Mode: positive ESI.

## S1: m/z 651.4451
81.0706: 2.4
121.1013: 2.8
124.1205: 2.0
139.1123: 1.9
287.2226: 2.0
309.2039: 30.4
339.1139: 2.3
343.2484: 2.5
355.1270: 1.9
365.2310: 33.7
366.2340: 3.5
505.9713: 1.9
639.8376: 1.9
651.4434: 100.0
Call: By mass alone: 139.1123 C9H15O+, 81.0706 C6H9+. Formula: undetermined. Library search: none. tR 7.3 min.

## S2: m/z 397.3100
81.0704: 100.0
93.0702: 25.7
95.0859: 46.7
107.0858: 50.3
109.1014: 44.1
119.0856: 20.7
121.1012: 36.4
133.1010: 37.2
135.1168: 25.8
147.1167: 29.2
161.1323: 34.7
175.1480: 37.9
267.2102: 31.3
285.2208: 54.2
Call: By mass alone: 119.0856 C9H11+, 109.1014 C8H13+, 107.0858 C8H11+, 95.0859 C7H11+, 93.0702 C7H9+, 81.0704 C6H9+. Formula: undetermined. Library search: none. tR 7.3 min.

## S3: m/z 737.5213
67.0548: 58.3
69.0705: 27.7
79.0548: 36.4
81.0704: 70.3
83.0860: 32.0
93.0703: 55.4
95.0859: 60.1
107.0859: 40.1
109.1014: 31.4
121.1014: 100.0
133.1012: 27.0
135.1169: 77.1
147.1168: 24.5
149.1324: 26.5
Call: By mass alone: 109.1014 C8H13+, 107.0859 C8H11+, 95.0859 C7H11+, 93.0703 C7H9+, 83.0860 C6H11+, 81.0704 C6H9+, 79.0548 C6H7+, 69.0705 C5H9+, 67.0548 C5H7+. Formula: undetermined. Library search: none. tR 7.5 min.

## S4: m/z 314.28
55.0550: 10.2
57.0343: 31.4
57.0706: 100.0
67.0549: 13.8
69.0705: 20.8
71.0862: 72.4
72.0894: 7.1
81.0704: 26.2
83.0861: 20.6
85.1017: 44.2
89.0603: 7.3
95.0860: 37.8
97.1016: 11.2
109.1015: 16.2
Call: By mass alone: 109.1015 C8H13+, 97.1016 C7H13+, 95.0860 C7H11+, 89.0603 C4H9O2+, 85.1017 C6H13+, 83.0861 C6H11+, 81.0704 C6H9+, 71.0862 C5H11+, 69.0705 C5H9+, 67.0549 C5H7+. Formula: undetermined. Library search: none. tR 7.4 min.

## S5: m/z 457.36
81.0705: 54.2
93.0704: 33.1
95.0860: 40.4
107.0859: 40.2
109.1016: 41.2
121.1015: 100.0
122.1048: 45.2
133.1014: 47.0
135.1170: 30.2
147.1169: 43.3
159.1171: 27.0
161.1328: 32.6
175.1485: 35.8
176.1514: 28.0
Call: By mass alone: 109.1016 C8H13+, 107.0859 C8H11+, 95.0860 C7H11+, 93.0704 C7H9+, 81.0705 C6H9+. Formula: undetermined. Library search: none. tR 7.5 min.

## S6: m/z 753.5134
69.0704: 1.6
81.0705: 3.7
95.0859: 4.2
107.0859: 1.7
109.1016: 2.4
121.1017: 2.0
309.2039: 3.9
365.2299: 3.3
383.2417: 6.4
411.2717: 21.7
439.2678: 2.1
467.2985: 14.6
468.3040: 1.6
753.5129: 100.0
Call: By mass alone: 109.1016 C8H13+, 107.0859 C8H11+, 95.0859 C7H11+, 81.0705 C6H9+, 69.0704 C5H9+. Formula: undetermined. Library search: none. tR 7.5 min.

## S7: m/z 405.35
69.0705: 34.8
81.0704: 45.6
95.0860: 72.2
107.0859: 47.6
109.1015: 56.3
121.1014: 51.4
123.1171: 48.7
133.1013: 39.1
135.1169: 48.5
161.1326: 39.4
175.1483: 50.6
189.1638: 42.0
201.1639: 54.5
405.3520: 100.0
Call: By mass alone: 109.1015 C8H13+, 107.0859 C8H11+, 95.0860 C7H11+, 81.0704 C6H9+, 69.0705 C5H9+. Formula: undetermined. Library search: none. tR 7.6 min.

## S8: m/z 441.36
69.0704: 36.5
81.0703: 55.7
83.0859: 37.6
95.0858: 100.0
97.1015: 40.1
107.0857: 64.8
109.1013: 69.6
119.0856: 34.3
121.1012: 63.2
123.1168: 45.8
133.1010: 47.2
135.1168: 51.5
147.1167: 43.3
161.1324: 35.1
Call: By mass alone: 119.0856 C9H11+, 109.1013 C8H13+, 107.0857 C8H11+, 97.1015 C7H13+, 95.0858 C7H11+, 83.0859 C6H11+, 81.0703 C6H9+, 69.0704 C5H9+. Formula: undetermined. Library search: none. tR 7.3 min.

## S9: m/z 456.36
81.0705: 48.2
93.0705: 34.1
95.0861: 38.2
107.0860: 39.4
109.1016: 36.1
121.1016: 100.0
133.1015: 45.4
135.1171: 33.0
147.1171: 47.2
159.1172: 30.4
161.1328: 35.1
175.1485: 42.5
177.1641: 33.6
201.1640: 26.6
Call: By mass alone: 109.1016 C8H13+, 107.0860 C8H11+, 95.0861 C7H11+, 93.0705 C7H9+, 81.0705 C6H9+. Formula: undetermined. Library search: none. tR 7.5 min.

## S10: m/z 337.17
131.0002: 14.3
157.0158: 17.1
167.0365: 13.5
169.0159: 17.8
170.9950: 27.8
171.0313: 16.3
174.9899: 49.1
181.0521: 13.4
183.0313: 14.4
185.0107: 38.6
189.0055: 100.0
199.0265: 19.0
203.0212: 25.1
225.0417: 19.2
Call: Likely nickel adduct ion: NiC15H35O2S+. tR 7.3 min.

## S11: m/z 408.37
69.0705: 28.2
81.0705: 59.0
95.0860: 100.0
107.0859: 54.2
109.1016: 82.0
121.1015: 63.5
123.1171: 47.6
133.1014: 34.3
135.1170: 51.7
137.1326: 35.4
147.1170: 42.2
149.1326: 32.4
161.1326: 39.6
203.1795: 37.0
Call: Best ion formula, uncertain: C30H47+. The selected precursor is its M+1 isotope peak. tR 7.5 min.

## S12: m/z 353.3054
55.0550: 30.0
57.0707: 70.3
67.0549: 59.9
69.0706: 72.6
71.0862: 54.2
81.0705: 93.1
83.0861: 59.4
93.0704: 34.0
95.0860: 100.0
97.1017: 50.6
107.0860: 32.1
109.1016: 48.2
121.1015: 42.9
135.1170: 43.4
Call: By mass alone: 109.1016 C8H13+, 107.0860 C8H11+, 97.1017 C7H13+, 95.0860 C7H11+, 93.0704 C7H9+, 83.0861 C6H11+, 81.0705 C6H9+, 71.0862 C5H11+, 69.0706 C5H9+, 67.0549 C5H7+. Formula: undetermined. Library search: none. tR 7.3 min.

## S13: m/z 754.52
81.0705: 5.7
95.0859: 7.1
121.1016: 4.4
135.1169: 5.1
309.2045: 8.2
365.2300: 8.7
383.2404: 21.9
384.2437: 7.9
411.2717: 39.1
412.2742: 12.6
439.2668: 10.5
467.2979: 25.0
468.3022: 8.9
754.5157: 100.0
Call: By mass alone: 95.0859 C7H11+, 81.0705 C6H9+. Formula: undetermined. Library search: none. tR 7.5 min.

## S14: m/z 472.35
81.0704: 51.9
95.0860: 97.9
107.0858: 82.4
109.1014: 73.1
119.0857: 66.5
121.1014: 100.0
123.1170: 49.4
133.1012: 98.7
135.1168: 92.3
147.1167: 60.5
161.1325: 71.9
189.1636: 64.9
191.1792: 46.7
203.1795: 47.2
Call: By mass alone: 119.0857 C9H11+, 109.1014 C8H13+, 107.0858 C8H11+, 95.0860 C7H11+, 81.0704 C6H9+. Formula: undetermined. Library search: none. tR 7.3 min.

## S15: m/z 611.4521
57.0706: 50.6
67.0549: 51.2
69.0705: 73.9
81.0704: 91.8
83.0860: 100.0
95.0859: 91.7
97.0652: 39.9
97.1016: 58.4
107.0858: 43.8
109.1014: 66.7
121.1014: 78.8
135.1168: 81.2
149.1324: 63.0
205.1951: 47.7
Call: By mass alone: 109.1014 C8H13+, 107.0858 C8H11+, 97.1016 C7H13+, 97.0652 C6H9O+, 95.0859 C7H11+, 83.0860 C6H11+, 81.0704 C6H9+, 69.0705 C5H9+, 67.0549 C5H7+, 57.0706 C4H9+. Formula: undetermined. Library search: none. tR 7.3 min.

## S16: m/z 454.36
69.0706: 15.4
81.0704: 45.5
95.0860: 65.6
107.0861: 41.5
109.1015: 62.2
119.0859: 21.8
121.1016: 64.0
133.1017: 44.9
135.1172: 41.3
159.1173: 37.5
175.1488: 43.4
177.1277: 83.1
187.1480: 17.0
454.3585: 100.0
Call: By mass alone: 119.0859 C9H11+, 109.1015 C8H13+, 107.0861 C8H11+, 95.0860 C7H11+, 81.0704 C6H9+, 69.0706 C5H9+. Formula: undetermined. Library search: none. tR 7.3 min.

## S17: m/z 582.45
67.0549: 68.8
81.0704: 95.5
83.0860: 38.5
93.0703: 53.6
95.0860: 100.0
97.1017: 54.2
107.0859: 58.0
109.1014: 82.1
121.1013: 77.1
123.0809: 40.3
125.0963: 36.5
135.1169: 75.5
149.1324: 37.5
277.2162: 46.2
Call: By mass alone: 125.0963 C8H13O+, 123.0809 C8H11O+, 109.1014 C8H13+, 107.0859 C8H11+, 97.1017 C7H13+, 95.0860 C7H11+, 93.0703 C7H9+, 83.0860 C6H11+, 81.0704 C6H9+, 67.0549 C5H7+. Formula: undetermined. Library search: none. tR 7.5 min.

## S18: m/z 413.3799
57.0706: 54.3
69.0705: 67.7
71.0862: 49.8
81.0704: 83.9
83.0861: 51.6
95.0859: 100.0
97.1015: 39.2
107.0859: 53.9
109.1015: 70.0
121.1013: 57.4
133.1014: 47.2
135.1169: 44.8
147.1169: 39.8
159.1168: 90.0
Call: By mass alone: 109.1015 C8H13+, 107.0859 C8H11+, 97.1015 C7H13+, 95.0859 C7H11+, 83.0861 C6H11+, 81.0704 C6H9+, 71.0862 C5H11+, 69.0705 C5H9+. Formula: undetermined. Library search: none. tR 7.4 min.

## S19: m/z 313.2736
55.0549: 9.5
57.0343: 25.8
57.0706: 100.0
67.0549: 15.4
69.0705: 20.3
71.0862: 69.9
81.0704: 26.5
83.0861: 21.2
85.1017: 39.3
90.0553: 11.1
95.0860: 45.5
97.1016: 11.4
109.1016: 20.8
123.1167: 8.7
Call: By mass alone: 109.1016 C8H13+, 97.1016 C7H13+, 95.0860 C7H11+, 90.0553 C3H8NO2+, 85.1017 C6H13+, 83.0861 C6H11+, 81.0704 C6H9+, 71.0862 C5H11+, 69.0705 C5H9+, 67.0549 C5H7+, 55.0549 C4H7+. Formula: undetermined. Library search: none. tR 7.5 min.

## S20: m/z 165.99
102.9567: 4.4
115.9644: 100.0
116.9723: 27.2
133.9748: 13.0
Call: Likely inorganic or metal-containing ion. tR 7.5 min.

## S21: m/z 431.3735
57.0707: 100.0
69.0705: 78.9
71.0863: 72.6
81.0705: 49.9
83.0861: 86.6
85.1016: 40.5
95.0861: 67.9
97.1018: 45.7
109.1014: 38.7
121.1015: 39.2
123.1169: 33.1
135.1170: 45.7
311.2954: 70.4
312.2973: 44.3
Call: By mass alone: 109.1014 C8H13+, 97.1018 C7H13+, 95.0861 C7H11+, 85.1016 C6H13+, 83.0861 C6H11+, 81.0705 C6H9+, 69.0705 C5H9+. Formula: undetermined. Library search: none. tR 7.3 min.

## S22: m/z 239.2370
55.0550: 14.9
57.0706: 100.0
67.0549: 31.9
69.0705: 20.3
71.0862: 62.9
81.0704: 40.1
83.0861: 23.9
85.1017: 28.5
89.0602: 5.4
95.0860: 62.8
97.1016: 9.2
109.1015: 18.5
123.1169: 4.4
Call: By mass alone: 109.1015 C8H13+, 97.1016 C7H13+, 95.0860 C7H11+, 85.1017 C6H13+, 83.0861 C6H11+, 81.0704 C6H9+, 71.0862 C5H11+, 69.0705 C5H9+, 67.0549 C5H7+. Formula: undetermined. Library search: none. tR 7.4 min.

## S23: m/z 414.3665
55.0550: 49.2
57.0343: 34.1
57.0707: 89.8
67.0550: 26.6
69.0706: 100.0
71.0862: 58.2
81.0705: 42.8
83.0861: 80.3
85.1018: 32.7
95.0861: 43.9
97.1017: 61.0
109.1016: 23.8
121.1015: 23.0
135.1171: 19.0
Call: Best ion formula, uncertain: C25H49O4+. The selected precursor is its M+1 isotope peak. tR 7.3 min.

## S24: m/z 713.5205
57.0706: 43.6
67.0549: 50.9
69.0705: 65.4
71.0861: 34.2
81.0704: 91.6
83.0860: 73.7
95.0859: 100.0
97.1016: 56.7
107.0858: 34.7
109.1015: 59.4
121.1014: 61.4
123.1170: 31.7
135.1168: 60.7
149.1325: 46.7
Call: By mass alone: 109.1015 C8H13+, 107.0858 C8H11+, 97.1016 C7H13+, 95.0859 C7H11+, 83.0860 C6H11+, 81.0704 C6H9+, 71.0861 C5H11+, 69.0705 C5H9+, 67.0549 C5H7+, 57.0706 C4H9+. Formula: undetermined. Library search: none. tR 7.5 min.

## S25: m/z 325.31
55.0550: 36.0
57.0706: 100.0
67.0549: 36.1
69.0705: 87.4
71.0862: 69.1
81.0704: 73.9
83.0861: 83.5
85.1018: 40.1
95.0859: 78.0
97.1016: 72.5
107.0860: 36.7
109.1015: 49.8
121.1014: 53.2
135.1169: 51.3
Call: By mass alone: 109.1015 C8H13+, 107.0860 C8H11+, 97.1016 C7H13+, 95.0859 C7H11+, 85.1018 C6H13+, 83.0861 C6H11+, 81.0704 C6H9+, 71.0862 C5H11+, 69.0705 C5H9+, 67.0549 C5H7+. Formula: undetermined. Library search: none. tR 7.3 min.

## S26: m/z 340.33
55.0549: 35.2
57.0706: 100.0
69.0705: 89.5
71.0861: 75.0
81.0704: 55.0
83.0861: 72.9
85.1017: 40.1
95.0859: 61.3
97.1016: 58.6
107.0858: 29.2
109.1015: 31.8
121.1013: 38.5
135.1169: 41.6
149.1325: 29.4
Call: Best ion formula, uncertain: C22H43O2+. The selected precursor is its M+1 isotope peak. tR 7.6 min.

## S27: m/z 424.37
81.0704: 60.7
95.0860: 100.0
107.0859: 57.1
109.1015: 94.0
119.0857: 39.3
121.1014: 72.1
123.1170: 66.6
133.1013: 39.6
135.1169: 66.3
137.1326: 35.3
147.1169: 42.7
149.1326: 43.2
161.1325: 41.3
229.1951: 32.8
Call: By mass alone: 137.1326 C10H17+, 119.0857 C9H11+, 109.1015 C8H13+, 107.0859 C8H11+, 95.0860 C7H11+, 81.0704 C6H9+. Formula: undetermined. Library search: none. tR 7.6 min.

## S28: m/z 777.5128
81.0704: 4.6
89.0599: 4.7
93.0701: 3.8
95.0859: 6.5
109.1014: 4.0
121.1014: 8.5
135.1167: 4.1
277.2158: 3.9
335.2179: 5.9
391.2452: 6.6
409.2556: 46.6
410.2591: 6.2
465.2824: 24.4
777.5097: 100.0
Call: By mass alone: 109.1014 C8H13+, 95.0859 C7H11+, 93.0701 C7H9+, 89.0599 C4H9O2+, 81.0704 C6H9+. Formula: undetermined. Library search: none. tR 7.5 min.

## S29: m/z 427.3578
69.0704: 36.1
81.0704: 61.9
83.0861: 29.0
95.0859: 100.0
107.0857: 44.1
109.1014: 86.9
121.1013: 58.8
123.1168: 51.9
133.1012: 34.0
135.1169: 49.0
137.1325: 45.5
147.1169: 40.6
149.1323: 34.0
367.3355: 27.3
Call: By mass alone: 137.1325 C10H17+, 109.1014 C8H13+, 107.0857 C8H11+, 95.0859 C7H11+, 83.0861 C6H11+, 81.0704 C6H9+, 69.0704 C5H9+. Formula: undetermined. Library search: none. tR 7.3 min.

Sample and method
Organism: Euphorbiaceae
Instrument: Q-Exactive Plus
Preparation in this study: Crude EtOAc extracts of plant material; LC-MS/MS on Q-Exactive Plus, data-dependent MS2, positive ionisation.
Run details: method: Q-Exactive Plus, ddMS2, positive mode; setting: New Caledonia; extract: ethyl acetate; material: plant crude extract
Dataset: New Caledonian Euphorbiaceae part2
